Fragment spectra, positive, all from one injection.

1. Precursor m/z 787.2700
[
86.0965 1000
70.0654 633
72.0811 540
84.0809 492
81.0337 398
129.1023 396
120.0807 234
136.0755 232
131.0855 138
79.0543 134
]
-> Fragments with one fitting formula: 136.0755 C8H10NO+, 131.0855 C10H11+, 129.1023 C6H13N2O+, 120.0807 C8H10N+, 86.0965 C5H12N+, 84.0809 C5H10N+, 81.0337 C5H5O+, 79.0543 C6H7+, 72.0811 C4H10N+, 70.0654 C4H8N+. Possible markers: 136.0755 (tyrosine immonium), 120.0807 (phenylalanine immonium), 86.0965 (leucine or isoleucine immonium). Formula: undetermined. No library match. tR 4.0 min.

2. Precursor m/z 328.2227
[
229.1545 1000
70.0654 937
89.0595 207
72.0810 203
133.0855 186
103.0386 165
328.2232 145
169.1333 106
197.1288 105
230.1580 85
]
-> [M+H]+ of C16H29N3O4; a weak lead is Diprotin B, CC(C)CC(NC(=O)C1CCCN1C(=O)C(N)C(C)C)C(=O)O or something close to it. Estimated probability 0.52. tR 2.2 min.
Candidates for C16H29N3O4 [M+H]+, with the chance of each: Diprotin B, CC(C)CC(NC(=O)C1CCCN1C(=O)C(N)C(C)C)C(=O)O (30%); CCC(C)C(NC(=O)C1CCCN1C(=O)C(N)C(C)C)C(=O)O (11%); something else (59%)
Peak assignments: 328.2232 = C16H30N3O4+ precursor; 229.1545 = C11H21N2O3+ (loss of C5H9NO); 197.1288 = C10H17N2O2+; 169.1333 = C9H17N2O+; 103.0386 = C4H7O3+; 72.0810 = C4H10N+; 70.0654 = C4H8N+

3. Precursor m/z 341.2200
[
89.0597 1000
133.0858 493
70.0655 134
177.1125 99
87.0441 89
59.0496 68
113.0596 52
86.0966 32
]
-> Fragments with one fitting formula: 133.0858 C6H13O3+, 113.0596 C6H9O2+, 89.0597 C4H9O2+, 87.0441 C4H7O2+, 70.0655 C4H8N+, 59.0496 C3H7O+. Possible markers: 133.0858 (polyethylene glycol unit), 89.0597 (polyethylene glycol unit). Formula: undetermined. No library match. tR 2.5 min.

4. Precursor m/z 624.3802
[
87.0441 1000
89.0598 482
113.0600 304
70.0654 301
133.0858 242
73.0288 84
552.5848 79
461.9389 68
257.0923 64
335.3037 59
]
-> Fragments with one fitting formula: 133.0858 C6H13O3+, 113.0600 C6H9O2+, 89.0598 C4H9O2+, 87.0441 C4H7O2+, 73.0288 C3H5O2+, 70.0654 C4H8N+. Possible markers: 133.0858 (polyethylene glycol unit), 89.0598 (polyethylene glycol unit), 70.0654 (proline immonium). Formula: undetermined. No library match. tR 2.9 min.

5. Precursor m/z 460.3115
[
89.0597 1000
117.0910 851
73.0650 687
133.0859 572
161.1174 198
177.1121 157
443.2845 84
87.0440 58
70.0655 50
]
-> Likely PEG-10EO, CCOCCOCCOCCOCCOCCOCCOCCOCCOCCO (C20H42O10, [M+NH4]+). Estimated probability 0.74. tR 3.2 min.
Candidates for C20H42O10 [M+NH4]+, with the chance of each: PEG-10EO, CCOCCOCCOCCOCCOCCOCCOCCOCCOCCO (74%); something else (26%)
Peak assignments: 443.2845 = C20H43O10+ (loss of NH3); 177.1121 = C8H17O4+; 161.1174 = C8H17O3+ (piece *CCOCCOCCOCC); 133.0859 = C6H13O3+; 117.0910 = C6H13O2+ (piece *CCOCCOCC); 89.0597 = C4H9O2+; 87.0440 = C4H7O2+; 73.0650 = C4H9O+ (piece *CCOCC)

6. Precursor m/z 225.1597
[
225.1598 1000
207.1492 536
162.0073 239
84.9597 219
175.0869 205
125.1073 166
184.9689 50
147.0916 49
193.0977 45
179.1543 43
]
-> Ion C12H21N2O2+, likely [M+H]+ of C12H20N2O2; structure open. Estimated probability 0.71. tR 2.5 min.
Peak assignments: 225.1598 = C12H21N2O2+ precursor; 207.1492 = C12H19N2O+ (loss of H2O); 179.1543 = C11H19N2+ (loss of CH2O2); 147.0916 = C9H11N2+ (loss of C3H10O2); 125.1073 = C7H13N2+

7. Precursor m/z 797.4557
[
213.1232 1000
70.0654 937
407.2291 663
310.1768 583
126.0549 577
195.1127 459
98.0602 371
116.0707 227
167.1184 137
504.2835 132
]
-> Ion C40H61N8O9+, likely [M+H]+ of C40H60N8O9; structure open. Estimated probability 0.83. tR 3.3 min.
Peak assignments: 213.1232 = C10H17N2O3+; 195.1127 = C10H15N2O2+; 167.1184 = C9H15N2O+; 126.0549 = C6H8NO2+; 116.0707 = C5H10NO2+; 98.0602 = C5H8NO+; 70.0654 = C4H8N+

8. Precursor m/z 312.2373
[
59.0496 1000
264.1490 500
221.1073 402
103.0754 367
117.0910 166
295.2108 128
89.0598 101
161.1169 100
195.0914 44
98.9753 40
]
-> Ion C14H34NO6+, likely [M+NH4]+ of C14H30O6; structure open. A better scan would help confirm this. Estimated probability 0.88. tR 3.0 min.
Candidates for C14H30O6 [M+NH4]+, with the chance of each: COCCOCCCOCCCOCCOCCOC (in silico) (10%); COCCOCCCOCCOCCCOCCOC (in silico) (3%); OCCCOCCCOCCCOCCOCCCO (in silico) (3%); something else (84%)
Peak assignments: 295.2108 = C14H31O6+ (loss of NH3); 161.1169 = C8H17O3+; 117.0910 = C6H13O2+; 103.0754 = C5H11O2+; 89.0598 = C4H9O2+; 59.0496 = C3H7O+

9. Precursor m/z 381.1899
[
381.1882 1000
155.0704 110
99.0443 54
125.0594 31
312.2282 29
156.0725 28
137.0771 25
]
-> Fragments with one fitting formula: 155.0704 C8H11O3+, 125.0594 C7H9O2+, 99.0443 C5H7O2+. Ranked ion formulas (unconfirmed): C20H29O7+, score 0.27. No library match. tR 3.9 min.

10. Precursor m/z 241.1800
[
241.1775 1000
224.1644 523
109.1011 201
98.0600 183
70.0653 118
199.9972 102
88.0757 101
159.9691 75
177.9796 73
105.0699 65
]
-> Fragments with one fitting formula: 109.1011 C8H13+. Formula: undetermined. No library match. tR 3.9 min.

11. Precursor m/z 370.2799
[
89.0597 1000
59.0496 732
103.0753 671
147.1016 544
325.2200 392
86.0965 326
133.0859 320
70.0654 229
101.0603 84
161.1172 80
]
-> Ion formula probably C17H40NO7+. Estimated probability 0.64. tR 2.9 min.
Peak assignments: 161.1172 = C8H17O3+; 147.1016 = C7H15O3+; 133.0859 = C6H13O3+; 103.0753 = C5H11O2+; 101.0603 = C5H9O2+; 89.0597 = C4H9O2+; 59.0496 = C3H7O+

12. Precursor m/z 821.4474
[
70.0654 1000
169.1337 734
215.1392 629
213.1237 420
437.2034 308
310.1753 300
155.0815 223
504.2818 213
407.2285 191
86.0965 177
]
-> Fragments with one fitting formula: 169.1337 C9H17N2O+, 155.0815 C7H11N2O2+, 86.0965 C5H12N+, 70.0654 C4H8N+. Possible markers: 86.0965 (leucine or isoleucine immonium), 70.0654 (proline immonium). Formula: undetermined. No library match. tR 3.4 min.

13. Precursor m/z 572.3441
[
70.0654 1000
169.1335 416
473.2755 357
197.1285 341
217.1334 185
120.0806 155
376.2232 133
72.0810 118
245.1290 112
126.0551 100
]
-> [M+H]+ of C30H45N5O6; a weak lead is CC(C)CC(NC(=O)C(Cc1ccccc1)NC(=O)C1CCCN1C(=O)C1CCCN1C(=O)C(N)C(C)C)C(=O)O or something close to it. Class: Polypeptides. Estimated probability 0.61. tR 3.5 min.
Candidates for C30H45N5O6 [M+H]+, with the chance of each: CC(C)CC(NC(=O)C(Cc1ccccc1)NC(=O)C1CCCN1C(=O)C1CCCN1C(=O)C(N)C(C)C)C(=O)O (61%); something else (39%)
Peak assignments: 473.2755 = C25H37N4O5+ (loss of C5H9NO); 376.2232 = C20H30N3O4+; 245.1290 = C14H17N2O2+; 217.1334 = C13H17N2O+; 197.1285 = C10H17N2O2+; 169.1335 = C9H17N2O+; 126.0551 = C6H8NO2+; 120.0806 = C8H10N+; 72.0810 = C4H10N+; 70.0654 = C4H8N+

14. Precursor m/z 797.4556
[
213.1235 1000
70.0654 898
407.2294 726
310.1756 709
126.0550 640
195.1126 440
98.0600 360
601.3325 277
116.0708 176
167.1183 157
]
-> Ion C40H61N8O9+, likely [M+H]+ of C40H60N8O9; structure open. Class: Carboxylic acids and derivatives. Estimated probability 0.83. tR 2.5 min.
Peak assignments: 310.1756 = C15H24N3O4+; 213.1235 = C10H17N2O3+; 195.1126 = C10H15N2O2+; 167.1183 = C9H15N2O+; 126.0550 = C6H8NO2+; 116.0708 = C5H10NO2+; 98.0600 = C5H8NO+; 70.0654 = C4H8N+

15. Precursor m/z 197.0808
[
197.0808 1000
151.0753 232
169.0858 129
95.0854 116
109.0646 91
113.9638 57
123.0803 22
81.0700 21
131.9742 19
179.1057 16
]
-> [M+H]+ of C10H12O4; a weak lead is Cantharidin, CC12C(=O)OC(=O)C1(C)C1CCC2O1 or something close to it. Estimated probability 0.51. tR 3.0 min.
Candidates for C10H12O4 [M+H]+, with the chance of each: Cantharidin, CC12C(=O)OC(=O)C1(C)C1CCC2O1 (33%); 1,6-dimethyl-4,10-dioxatricyclo[5.2.1.02,6]decane-3,5-dione, CC12CCC(O1)C1(C)C(=O)OC(=O)C21 (8%); 3,3,6,6-tetramethylcyclohexane-1,2,4,5-tetrone, CC1(C)C(=O)C(=O)C(C)(C)C(=O)C1=O (6%); CC1(C)C2CCC1(C(=O)O)C(=O)C2=O (4%); CC12CCC(C(=O)C1=O)C2(C)C(=O)O (3%); something else (46%)
Peak assignments: 197.0808 = C10H13O4+ precursor; 169.0858 = C9H13O3+ (loss of CO); 151.0753 = C9H11O2+ (loss of CH2O2); 123.0803 = C8H11O+ (loss of C2H2O3); 109.0646 = C7H9O+ (loss of C3H4O3); 95.0854 = C7H11+; 81.0700 = C6H9+

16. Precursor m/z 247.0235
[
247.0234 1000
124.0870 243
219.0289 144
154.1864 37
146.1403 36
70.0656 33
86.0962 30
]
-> Mass differences fit CO to 219.0289. Fragments with one fitting formula: 70.0656 C4H8N+. Formula: undetermined. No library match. tR 2.4 min.

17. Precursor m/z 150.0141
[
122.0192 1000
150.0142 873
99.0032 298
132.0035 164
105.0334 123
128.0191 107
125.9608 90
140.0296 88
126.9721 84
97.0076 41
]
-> Probably not a sample metabolite as such: magnesium adduct ion, MgC4H7O3Na+. Estimated probability 0.51. tR 2.9 min.

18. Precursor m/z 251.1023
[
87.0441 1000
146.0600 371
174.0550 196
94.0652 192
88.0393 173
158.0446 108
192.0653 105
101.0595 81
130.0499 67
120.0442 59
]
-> [M+H]+ of C12H14N2O4; a weak lead is 2-acetamido-4-(2-aminophenyl)-4-oxobutanoic acid, CC(=O)NC(CC(=O)c1ccccc1N)C(=O)O or something close to it. Estimated probability 0.64. tR 2.4 min.
Candidates for C12H14N2O4 [M+H]+, with the chance of each: 2-acetamido-4-(2-aminophenyl)-4-oxobutanoic acid, CC(=O)NC(CC(=O)c1ccccc1N)C(=O)O (47%); 3-acetamido-4-anilino-4-oxobutanoic acid, CC(=O)NC(CC(=O)O)C(=O)Nc1ccccc1 (6%); 2-acetamido-4-anilino-4-oxobutanoic acid, CC(=O)NC(CC(=O)Nc1ccccc1)C(=O)O (4%); something else (43%)
Peak assignments: 192.0653 = C10H10NO3+ (loss of C2H5NO); 174.0550 = C10H8NO2+ (loss of C2H7NO2); 158.0446 = C6H8NO4+ (loss of C6H7N); 146.0600 = C9H8NO+; 130.0499 = C5H8NO3+; 120.0442 = C7H6NO+; 101.0595 = C5H9O2+; 94.0652 = C6H8N+; 88.0393 = C3H6NO2+; 87.0441 = C4H7O2+

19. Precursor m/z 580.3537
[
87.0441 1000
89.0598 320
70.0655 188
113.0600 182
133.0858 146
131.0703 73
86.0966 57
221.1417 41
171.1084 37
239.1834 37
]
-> Fragments with one fitting formula: 133.0858 C6H13O3+, 131.0703 C6H11O3+, 113.0600 C6H9O2+, 89.0598 C4H9O2+, 87.0441 C4H7O2+, 86.0966 C5H12N+, 70.0655 C4H8N+. Possible markers: 89.0598 (polyethylene glycol unit), 70.0655 (proline immonium). Formula: undetermined. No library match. tR 2.9 min.

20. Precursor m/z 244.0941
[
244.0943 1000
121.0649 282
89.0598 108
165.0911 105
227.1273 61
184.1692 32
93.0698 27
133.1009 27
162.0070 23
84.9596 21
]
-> Ion formula probably C12H15NNaO3+. This ion alone may not settle the call. Estimated probability 0.86. tR 3.4 min.
Peak assignments: 244.0943 = C12H15NNaO3+ precursor; 165.0911 = C10H13O2+ (loss of C2H2NNaO); 133.1009 = C10H13+; 121.0649 = C8H9O+; 93.0698 = C7H9+

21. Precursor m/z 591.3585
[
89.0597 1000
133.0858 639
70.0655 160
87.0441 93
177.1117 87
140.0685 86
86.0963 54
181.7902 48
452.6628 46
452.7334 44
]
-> Fragments with one fitting formula: 133.0858 C6H13O3+, 89.0597 C4H9O2+, 87.0441 C4H7O2+, 86.0963 C5H12N+, 70.0655 C4H8N+. Possible markers: 133.0858 (polyethylene glycol unit), 89.0597 (polyethylene glycol unit), 70.0655 (proline immonium). Formula: undetermined. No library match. tR 3.1 min.

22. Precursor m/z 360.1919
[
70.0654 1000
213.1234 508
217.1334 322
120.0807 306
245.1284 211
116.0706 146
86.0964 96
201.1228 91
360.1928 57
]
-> Likely Phe-Pro-Pro, NC(Cc1ccccc1)C(=O)N1CCCC1C(=O)N1CCCC1C(=O)O or a close isomer (C19H25N3O4, [M+H]+). Class: Polypeptides. Estimated probability 0.74. tR 2.6 min.
Candidates for C19H25N3O4 [M+H]+, with the chance of each: Phe-Pro-Pro, NC(Cc1ccccc1)C(=O)N1CCCC1C(=O)N1CCCC1C(=O)O (74%); something else (26%)
Peak assignments: 360.1928 = C19H26N3O4+ precursor; 245.1284 = C14H17N2O2+; 217.1334 = C13H17N2O+; 213.1234 = C10H17N2O3+; 201.1228 = C9H17N2O3+; 120.0807 = C8H10N+; 116.0706 = C5H10NO2+; 86.0964 = C5H12N+; 70.0654 = C4H8N+

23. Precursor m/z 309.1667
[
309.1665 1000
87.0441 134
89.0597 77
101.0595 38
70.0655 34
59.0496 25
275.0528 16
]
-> Fragments with one fitting formula: 101.0595 C5H9O2+, 89.0597 C4H9O2+, 87.0441 C4H7O2+, 70.0655 C4H8N+, 59.0496 C3H7O+. Possible markers: 89.0597 (polyethylene glycol unit), 70.0655 (proline immonium). Formula: undetermined. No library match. tR 3.1 min.

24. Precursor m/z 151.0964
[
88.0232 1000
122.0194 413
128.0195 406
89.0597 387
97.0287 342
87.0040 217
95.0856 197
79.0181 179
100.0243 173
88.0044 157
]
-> Ion formula probably C6H15O4+. The call may need more than this one scan. Some main peaks are unassigned, so the spectrum may be mixed. tR 4.0 min.

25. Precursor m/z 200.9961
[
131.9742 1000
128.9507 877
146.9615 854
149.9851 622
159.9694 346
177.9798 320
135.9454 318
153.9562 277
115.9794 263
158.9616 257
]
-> Reads as inorganic or metal-containing ion. Estimated probability 0.80. tR 4.0 min.

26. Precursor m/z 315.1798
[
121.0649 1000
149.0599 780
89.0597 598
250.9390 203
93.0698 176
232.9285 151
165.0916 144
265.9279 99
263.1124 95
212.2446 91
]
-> Likely 2-[2-[2-[2-(2-phenoxyethoxy)ethoxy]ethoxy]ethoxy]ethanol, OCCOCCOCCOCCOCCOc1ccccc1 (C16H26O6, [M+H]+). Class: Phenol ethers. Estimated probability 0.71. tR 3.8 min.
Candidates for C16H26O6 [M+H]+, with the chance of each: 2-[2-[2-[2-(2-phenoxyethoxy)ethoxy]ethoxy]ethoxy]ethanol, OCCOCCOCCOCCOCCOc1ccccc1 (71%); something else (29%)
Peak assignments: 165.0916 = C10H13O2+ (piece *CCOCCOc1ccccc1); 149.0599 = C9H9O2+; 121.0649 = C8H9O+ (piece *CCOc1ccccc1); 93.0698 = C7H9+; 89.0597 = C4H9O2+ (piece *CCOCCO)

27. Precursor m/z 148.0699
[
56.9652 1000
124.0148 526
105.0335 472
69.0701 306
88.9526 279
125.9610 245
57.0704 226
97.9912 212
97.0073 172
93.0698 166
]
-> Formula: undetermined. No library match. tR 3.3 min.

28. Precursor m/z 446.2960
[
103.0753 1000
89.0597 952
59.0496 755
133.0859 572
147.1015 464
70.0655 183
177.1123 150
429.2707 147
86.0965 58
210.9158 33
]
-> Likely nonaethylene glycol monomethyl ether, COCCOCCOCCOCCOCCOCCOCCOCCOCCO (C19H40O10, [M+NH4]+). Estimated probability 0.74. tR 2.9 min.
Candidates for C19H40O10 [M+NH4]+, with the chance of each: nonaethylene glycol monomethyl ether, COCCOCCOCCOCCOCCOCCOCCOCCOCCO (74%); something else (26%)
Peak assignments: 429.2707 = C19H41O10+ (loss of NH3); 177.1123 = C8H17O4+; 147.1015 = C7H15O3+ (piece *CCOCCOCCOC); 133.0859 = C6H13O3+; 103.0753 = C5H11O2+ (piece *CCOCCOC); 89.0597 = C4H9O2+; 59.0496 = C3H7O+

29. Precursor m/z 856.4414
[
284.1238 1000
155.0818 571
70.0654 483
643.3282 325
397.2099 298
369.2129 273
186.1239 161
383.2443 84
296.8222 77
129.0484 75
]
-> Ion C37H62N9O14+, likely [M+H]+ of C37H61N9O14; structure open. Estimated probability 0.81. tR 2.7 min.
Peak assignments: 397.2099 = C19H25N8O2+; 284.1238 = C12H18N3O5+; 186.1239 = C8H16N3O2+; 155.0818 = C7H11N2O2+; 70.0654 = C4H8N+

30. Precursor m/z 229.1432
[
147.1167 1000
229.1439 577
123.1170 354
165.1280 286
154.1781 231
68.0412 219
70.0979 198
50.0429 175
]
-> Ion formula probably C12H21O4+. Estimated probability 0.88. tR 4.0 min.
Candidates for C12H20O4 [M+H]+, with the chance of each: 5-Heptyltetrahydro-2-oxo-3-furancarboxylic acid, CCCCCCCC1CC(C(=O)O)C(=O)O1 (12%); CC12CCCC(O)C1(O)CC(C(=O)O)CC2 (3%); something else (85%)
Peak assignments: 229.1439 = C12H21O4+ precursor; 165.1280 = C11H17O+ (loss of CH2O2 + H2O); 147.1167 = C11H15+ (loss of CH6O4); 123.1170 = C9H15+

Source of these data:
Sample origin: Homo sapiens
Instrument: Q Exactive
Run details: time: 12:00 h; extract: 80% methanol; material: saliva
Study: SEED - Saliva Dataset
Repository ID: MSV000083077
